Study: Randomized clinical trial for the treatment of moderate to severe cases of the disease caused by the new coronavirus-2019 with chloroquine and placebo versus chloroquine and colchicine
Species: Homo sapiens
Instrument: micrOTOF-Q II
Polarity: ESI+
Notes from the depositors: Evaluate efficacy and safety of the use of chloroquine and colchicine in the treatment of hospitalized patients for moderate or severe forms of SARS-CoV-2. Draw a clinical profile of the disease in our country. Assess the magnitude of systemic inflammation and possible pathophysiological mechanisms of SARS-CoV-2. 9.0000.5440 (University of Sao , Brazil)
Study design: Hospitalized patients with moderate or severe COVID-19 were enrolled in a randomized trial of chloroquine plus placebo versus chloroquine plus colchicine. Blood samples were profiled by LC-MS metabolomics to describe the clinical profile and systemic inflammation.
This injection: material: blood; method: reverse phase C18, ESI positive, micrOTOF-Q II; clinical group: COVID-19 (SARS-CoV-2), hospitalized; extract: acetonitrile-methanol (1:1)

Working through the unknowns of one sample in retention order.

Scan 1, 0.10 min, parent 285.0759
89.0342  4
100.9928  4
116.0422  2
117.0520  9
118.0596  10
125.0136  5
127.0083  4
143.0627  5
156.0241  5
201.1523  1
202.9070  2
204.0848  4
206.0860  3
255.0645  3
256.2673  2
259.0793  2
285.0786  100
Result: Mass differences fit CH2O to 255.0645. No confident formula. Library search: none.

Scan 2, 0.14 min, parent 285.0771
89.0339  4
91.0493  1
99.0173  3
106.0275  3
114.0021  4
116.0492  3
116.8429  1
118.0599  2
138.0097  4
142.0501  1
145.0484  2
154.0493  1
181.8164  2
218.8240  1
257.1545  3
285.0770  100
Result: Best ion formula, uncertain: C16H14ClN2O+.

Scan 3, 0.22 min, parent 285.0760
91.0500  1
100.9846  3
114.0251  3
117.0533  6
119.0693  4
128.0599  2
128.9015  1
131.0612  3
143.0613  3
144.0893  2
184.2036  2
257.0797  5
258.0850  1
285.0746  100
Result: Mass differences fit CO to 257.0797. By mass alone: 119.0693 C5H11O3+, 117.0533 C5H9O3+. No confident formula. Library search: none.

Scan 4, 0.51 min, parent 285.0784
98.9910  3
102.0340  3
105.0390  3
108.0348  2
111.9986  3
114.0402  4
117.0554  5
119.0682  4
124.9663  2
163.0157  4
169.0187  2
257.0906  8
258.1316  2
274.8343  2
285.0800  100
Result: By mass alone: 119.0682 C5H11O3+, 102.0340 C7H4N+. No confident formula. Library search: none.

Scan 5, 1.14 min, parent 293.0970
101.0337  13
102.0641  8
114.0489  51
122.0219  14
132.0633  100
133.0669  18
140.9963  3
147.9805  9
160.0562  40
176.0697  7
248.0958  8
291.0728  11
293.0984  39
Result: Ion formula C10H17N2O8+; adduct and structure open. This scan alone may not settle the call.

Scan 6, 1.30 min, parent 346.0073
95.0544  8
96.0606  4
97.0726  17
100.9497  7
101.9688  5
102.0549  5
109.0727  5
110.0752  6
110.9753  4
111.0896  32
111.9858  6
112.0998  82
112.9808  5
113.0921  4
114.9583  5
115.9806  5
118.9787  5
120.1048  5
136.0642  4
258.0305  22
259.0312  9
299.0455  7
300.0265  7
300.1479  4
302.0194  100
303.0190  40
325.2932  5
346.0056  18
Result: Mass differences fit CO2 to 302.0194. By mass alone: 102.0549 C4H8NO2+. No confident formula. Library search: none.

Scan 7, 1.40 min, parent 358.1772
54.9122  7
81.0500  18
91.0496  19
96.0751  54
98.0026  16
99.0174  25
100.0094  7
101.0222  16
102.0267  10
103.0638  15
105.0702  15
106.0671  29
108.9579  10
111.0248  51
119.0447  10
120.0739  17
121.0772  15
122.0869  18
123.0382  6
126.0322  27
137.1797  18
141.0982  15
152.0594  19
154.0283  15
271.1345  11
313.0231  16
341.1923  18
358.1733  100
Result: By mass alone: 105.0702 C8H9+, 99.0174 C3H3N2O2+. No confident formula. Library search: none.

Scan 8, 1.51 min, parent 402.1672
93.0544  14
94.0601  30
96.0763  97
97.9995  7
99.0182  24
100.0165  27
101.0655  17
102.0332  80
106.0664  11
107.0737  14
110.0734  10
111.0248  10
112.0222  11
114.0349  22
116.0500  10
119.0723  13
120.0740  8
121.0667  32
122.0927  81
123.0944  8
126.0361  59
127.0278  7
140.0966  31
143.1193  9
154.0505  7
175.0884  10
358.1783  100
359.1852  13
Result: Mass differences fit CO2 to 358.1783. By mass alone: 93.0544 C3H9O3+. No confident formula. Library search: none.

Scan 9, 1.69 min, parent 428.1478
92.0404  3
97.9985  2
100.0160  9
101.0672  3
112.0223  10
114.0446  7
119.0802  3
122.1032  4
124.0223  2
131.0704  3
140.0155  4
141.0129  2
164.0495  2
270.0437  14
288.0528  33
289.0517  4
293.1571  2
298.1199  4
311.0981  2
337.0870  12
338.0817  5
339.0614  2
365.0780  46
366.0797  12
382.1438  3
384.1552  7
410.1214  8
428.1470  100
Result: Mass differences fit CO2 to 384.1552, C3H9NO2 to 337.0870. By mass alone: 119.0802 C4H11N2O2+. Ranked ion formulas (unconfirmed): C18H26N3O7S+ (score 0.44, explains 82%). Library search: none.

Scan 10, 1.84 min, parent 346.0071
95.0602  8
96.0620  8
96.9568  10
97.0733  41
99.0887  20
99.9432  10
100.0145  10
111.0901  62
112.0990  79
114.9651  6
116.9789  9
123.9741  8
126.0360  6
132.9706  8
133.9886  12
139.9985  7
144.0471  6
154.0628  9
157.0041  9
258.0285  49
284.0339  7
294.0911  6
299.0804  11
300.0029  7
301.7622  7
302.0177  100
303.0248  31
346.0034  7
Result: Mass differences fit CO2 to 302.0177. By mass alone: 95.0602 C5H7N2+. No confident formula. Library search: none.

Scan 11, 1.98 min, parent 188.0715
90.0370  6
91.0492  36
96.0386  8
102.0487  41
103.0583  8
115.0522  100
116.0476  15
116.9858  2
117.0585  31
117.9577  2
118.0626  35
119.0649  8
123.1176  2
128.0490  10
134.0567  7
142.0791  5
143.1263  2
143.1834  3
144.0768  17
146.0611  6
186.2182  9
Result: Ion formula C11H10NO2+; adduct and structure open. This scan alone may not settle the call.

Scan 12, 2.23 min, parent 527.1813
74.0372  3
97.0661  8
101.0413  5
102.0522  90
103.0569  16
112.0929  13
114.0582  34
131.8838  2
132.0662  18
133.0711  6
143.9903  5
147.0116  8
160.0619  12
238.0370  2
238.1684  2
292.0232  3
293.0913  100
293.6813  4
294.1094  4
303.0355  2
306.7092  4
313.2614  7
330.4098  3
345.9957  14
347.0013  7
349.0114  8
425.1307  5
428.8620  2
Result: By mass alone: 97.0661 C6H9O+. No confident formula. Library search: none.

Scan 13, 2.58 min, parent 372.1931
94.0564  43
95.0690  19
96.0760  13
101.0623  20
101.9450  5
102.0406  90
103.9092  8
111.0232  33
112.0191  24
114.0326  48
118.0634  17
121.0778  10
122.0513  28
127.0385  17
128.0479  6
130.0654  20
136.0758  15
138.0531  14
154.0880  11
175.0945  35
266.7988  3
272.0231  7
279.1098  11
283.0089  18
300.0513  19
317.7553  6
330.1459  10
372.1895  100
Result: Mass differences fit C3H6 to 330.1459. By mass alone: 130.0654 C9H8N+. Commonly read as 130.0654 (indole methylene), though other structures fit. No confident formula. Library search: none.

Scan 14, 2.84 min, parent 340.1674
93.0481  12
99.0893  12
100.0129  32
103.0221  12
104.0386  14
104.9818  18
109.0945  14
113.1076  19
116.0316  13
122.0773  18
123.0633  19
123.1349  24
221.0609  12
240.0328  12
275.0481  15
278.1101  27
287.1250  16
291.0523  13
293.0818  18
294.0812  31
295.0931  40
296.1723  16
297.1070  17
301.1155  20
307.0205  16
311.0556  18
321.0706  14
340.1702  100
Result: By mass alone: 113.1076 C6H13N2+. No confident formula. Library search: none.

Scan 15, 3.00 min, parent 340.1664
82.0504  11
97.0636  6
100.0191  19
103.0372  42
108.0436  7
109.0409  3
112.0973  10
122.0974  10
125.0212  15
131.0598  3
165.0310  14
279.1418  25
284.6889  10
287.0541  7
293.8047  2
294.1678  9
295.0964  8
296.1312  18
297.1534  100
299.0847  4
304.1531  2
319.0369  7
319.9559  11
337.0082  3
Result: By mass alone: 122.0974 C8H12N+, 103.0372 C4H7O3+. No confident formula. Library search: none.

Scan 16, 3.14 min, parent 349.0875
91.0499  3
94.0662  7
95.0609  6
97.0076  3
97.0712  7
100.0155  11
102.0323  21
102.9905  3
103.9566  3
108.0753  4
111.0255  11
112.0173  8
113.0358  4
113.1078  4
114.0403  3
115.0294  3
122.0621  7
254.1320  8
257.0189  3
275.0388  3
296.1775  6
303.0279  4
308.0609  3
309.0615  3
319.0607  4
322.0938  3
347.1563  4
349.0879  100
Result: By mass alone: 113.1078 C6H13N2+, 95.0609 C5H7N2+, 94.0662 C6H8N+. No confident formula. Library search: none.

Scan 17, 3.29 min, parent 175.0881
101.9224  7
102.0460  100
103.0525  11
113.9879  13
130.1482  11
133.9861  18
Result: Ranked ion formulas (unconfirmed): C8H16O2P+ (score 0.15, explains 49%). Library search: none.

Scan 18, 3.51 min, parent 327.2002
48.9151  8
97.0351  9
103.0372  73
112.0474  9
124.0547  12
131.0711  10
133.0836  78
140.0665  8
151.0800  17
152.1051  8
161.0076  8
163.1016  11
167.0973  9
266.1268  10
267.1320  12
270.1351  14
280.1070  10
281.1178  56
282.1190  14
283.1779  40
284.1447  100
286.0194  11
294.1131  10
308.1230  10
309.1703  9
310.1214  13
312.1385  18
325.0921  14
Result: Tentatively heptaethylene glycol, OCCOCCOCCOCCOCCOCCOCCO (C14H30O8, [M+H]+).

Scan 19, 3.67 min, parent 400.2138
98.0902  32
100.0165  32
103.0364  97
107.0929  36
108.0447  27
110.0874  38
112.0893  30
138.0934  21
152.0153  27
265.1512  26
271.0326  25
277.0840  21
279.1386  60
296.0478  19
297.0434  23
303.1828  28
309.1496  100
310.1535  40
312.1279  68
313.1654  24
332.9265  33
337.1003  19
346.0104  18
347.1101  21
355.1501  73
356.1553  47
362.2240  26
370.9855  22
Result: Mass differences fit C3H9NO2 to 309.1496. No confident formula. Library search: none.
